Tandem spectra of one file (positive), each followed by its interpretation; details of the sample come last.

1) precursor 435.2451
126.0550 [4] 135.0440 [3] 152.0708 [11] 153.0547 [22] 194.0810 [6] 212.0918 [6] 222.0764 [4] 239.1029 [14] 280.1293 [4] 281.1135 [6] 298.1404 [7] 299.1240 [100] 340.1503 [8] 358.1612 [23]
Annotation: Small ions: 153.0547 C8H9O3+, 152.0708 C8H10NO2+. Retention time: 1.6 min.

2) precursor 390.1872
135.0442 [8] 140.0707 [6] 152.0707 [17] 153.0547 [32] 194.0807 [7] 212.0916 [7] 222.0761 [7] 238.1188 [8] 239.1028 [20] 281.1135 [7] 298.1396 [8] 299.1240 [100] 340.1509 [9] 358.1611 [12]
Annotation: Losses from the precursor: CH4O to 358.1611, C3H9NO2 to 299.1240. Small ions: 153.0547 C8H9O3+, 152.0707 C8H10NO2+, 140.0707 C7H10NO2+. Retention time: 1.6 min.

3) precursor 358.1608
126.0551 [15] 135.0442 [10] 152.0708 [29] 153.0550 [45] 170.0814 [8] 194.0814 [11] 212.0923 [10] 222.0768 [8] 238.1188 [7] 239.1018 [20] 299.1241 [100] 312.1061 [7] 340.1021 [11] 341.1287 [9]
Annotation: Small ions: 170.0814 C8H12NO3+, 153.0550 C8H9O3+, 152.0708 C8H10NO2+, 126.0551 C6H8NO2+. Ranked ion formulas (unconfirmed): C15H24N3O7+, score 0.34. Retention time: 1.6 min.

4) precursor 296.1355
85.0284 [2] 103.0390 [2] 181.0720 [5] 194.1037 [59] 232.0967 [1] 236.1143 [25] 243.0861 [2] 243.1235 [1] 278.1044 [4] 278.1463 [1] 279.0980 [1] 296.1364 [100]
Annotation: Tentative composition C12H18N5O4+. Retention time: 1.7 min.
Assigned peaks: 296.1364 = precursor; 236.1143 = C10H14N5O2+; 194.1037 = C8H12N5O+; 181.0720 = C7H9N4O2+; 103.0390 = C4H7O3+

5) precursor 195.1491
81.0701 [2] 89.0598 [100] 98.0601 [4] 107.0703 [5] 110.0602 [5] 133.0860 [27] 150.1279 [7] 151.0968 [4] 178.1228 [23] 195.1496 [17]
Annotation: Tentative composition C11H19N2O+. This ion alone may not settle the call. Much of the strong signal is not assigned to this ion. Retention time: 1.9 min.

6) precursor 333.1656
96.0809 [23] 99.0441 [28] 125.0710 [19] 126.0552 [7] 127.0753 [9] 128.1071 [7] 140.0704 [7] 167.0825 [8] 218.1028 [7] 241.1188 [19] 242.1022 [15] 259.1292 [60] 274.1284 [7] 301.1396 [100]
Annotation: C14H25N2O7+; most likely C14H24N2O7 as [M+H]+. No structure assigned. Retention time: 1.9 min.
Assigned peaks: 301.1396 = C13H21N2O6+; 274.1284 = C12H20NO6+; 259.1292 = C11H19N2O5+; 242.1022 = C11H16NO5+; 241.1188 = C11H17N2O4+; 218.1028 = C9H16NO5+; 167.0825 = C8H11N2O2+; 140.0704 = C7H10NO2+; 128.1071 = C7H14NO+; 127.0753 = C7H11O2+; 126.0552 = C6H8NO2+; 125.0710 = C6H9N2O+; 99.0441 = C5H7O2+; 96.0809 = C6H10N+
Structure candidates for C14H24N2O7 [M+H]+, most likely first: 43% Spectinomycin, CNC1C(O)C(NC)C2OC3(O)C(=O)CC(C)OC3OC2C1O; 57% something else

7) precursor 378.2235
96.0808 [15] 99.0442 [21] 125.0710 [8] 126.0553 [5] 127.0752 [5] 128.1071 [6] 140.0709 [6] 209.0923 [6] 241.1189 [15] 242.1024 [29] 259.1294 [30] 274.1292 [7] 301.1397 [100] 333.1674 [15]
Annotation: Small ions: 140.0709 C7H10NO2+, 128.1071 C7H14NO+, 127.0752 C7H11O2+, 125.0710 C6H9N2O+, 99.0442 C5H7O2+, 96.0808 C6H10N+. Ranked ion formulas (unconfirmed): C16H32N3O7+, score 0.11. Retention time: 1.9 min.

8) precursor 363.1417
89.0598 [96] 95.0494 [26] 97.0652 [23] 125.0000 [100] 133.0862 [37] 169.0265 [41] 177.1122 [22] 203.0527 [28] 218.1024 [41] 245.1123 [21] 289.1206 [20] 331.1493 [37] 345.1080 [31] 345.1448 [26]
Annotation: C12H28O10P+; most likely C12H27O10P as [M+H]+. No structure assigned. Retention time: 2.3 min.
Assigned peaks: 177.1122 = C8H17O4+; 169.0265 = C4H10O5P+; 133.0862 = C6H13O3+; 125.0000 = C2H6O4P+; 97.0652 = C6H9O+; 95.0494 = C6H7O+; 89.0598 = C4H9O2+
Structure candidates for C12H27O10P [M+H]+, most likely first: 38% hexaethylene glycol monophosphate, O=P(O)(O)OCCOCCOCCOCCOCCOCCO; 18% tris[2-(2-hydroxyethoxy)ethyl] phosphate, O=P(OCCOCCO)(OCCOCCO)OCCOCCO; 7% bis[2-[2-(2-hydroxyethoxy)ethoxy]ethyl] hydrogen phosphate, O=P(O)(OCCOCCOCCO)OCCOCCOCCO; 37% something else

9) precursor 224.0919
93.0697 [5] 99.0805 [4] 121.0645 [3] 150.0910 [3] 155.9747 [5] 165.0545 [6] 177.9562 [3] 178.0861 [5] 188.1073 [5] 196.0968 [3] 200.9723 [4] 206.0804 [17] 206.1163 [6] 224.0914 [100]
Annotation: C11H14NO4+; most likely C11H13NO4 as [M+H]+. No structure assigned. Retention time: 2.3 min.
Assigned peaks: 224.0914 = precursor; 206.0804 = C11H12NO3+; 196.0968 = C10H14NO3+; 178.0861 = C10H12NO2+; 165.0545 = C9H9O3+; 150.0910 = C9H12NO+; 121.0645 = C8H9O+; 99.0805 = C6H11O+; 93.0697 = C7H9+

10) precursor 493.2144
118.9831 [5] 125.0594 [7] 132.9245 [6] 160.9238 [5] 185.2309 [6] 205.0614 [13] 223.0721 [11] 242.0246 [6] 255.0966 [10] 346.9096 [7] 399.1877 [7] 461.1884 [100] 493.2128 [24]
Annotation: Losses from the precursor: CH4O to 461.1884. Small ions: 125.0594 C7H9O2+. Ranked ion formulas (unconfirmed): C19H33N4O11+, score 0.28. Retention time: 2.4 min.

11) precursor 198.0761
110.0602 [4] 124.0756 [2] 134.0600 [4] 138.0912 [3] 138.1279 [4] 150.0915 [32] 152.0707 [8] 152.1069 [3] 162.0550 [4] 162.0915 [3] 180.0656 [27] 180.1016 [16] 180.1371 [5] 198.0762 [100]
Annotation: Ion formula C9H12NO4+; adduct and structure open. Retention time: 2.5 min.

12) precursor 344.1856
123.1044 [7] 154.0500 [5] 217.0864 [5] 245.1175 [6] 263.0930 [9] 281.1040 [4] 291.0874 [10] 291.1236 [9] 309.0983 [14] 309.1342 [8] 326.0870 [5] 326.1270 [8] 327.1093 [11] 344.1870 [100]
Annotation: Tentative composition C20H26NO4+. Retention time: 2.8 min.

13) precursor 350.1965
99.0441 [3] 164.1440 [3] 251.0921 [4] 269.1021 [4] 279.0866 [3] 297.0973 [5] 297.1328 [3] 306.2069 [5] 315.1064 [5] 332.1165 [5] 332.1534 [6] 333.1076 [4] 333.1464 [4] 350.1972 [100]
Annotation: Losses from the precursor: CO2 to 306.2069. Small ions: 164.1440 C11H18N+, 99.0441 C5H7O2+. Retention time: 2.8 min.

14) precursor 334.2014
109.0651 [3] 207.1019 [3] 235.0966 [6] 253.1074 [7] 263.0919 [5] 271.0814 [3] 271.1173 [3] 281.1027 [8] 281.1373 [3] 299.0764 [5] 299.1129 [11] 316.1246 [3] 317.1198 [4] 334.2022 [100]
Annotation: Small ions: 109.0651 C7H9O+. Retention time: 3.1 min.

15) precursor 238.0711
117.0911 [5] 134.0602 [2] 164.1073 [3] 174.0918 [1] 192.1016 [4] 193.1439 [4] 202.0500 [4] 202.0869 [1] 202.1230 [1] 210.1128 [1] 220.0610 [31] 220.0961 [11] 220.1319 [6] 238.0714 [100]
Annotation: Tentative composition C11H12NO5+. Retention time: 3.2 min.
Assigned peaks: 238.0714 = precursor; 220.0610 = C11H10NO4+; 202.0500 = C11H8NO3+; 134.0602 = C8H8NO+

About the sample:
Source given for the study: environmental samples
Mass spectrometer: Q Exactive
Sample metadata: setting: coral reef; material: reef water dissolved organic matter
Dataset: Moorea2021 Diel PearlJam Recharge
Repository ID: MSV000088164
